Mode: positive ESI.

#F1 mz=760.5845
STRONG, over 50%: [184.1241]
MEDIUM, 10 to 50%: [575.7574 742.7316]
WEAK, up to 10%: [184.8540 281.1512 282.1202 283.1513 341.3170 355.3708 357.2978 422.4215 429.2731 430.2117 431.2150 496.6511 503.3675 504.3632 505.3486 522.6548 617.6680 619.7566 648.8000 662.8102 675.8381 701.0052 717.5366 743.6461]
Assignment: Best ion formula, uncertain: C42H83NO8P+. Likely class: Glycerophospholipids. Observed at 41.8 min.
Fragment ions: 281.1512 = C12H26O5P+

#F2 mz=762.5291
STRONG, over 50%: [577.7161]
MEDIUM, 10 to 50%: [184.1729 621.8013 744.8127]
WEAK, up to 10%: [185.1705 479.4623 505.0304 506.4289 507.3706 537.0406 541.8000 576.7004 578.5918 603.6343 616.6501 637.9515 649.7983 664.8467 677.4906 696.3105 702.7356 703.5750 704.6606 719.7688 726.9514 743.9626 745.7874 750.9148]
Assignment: Best ion formula, uncertain: C40H77NO10P+. A better scan would help confirm this. Much of the strong signal is not assigned to this ion. Observed at 41.8 min.

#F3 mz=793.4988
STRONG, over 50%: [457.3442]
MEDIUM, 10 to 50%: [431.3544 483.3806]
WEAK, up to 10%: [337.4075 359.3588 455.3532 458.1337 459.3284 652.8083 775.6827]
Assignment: Best ion formula, uncertain: C42H75NaO10P+. Another ion of the same compound would help confirm this. Observed at 41.7 min.
Fragment ions: 431.3544 = C28H47O3+

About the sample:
Sample origin: Homo sapiens
MS platform: LTQ Orbitrap Velos
Sample: material: primary human airway epithelial cells; method: lipidomics LC-MS/MS positive mode, HSS T3 column, LTQ Orbitrap Velos; treatment: mock infection; time: 12 h
Project: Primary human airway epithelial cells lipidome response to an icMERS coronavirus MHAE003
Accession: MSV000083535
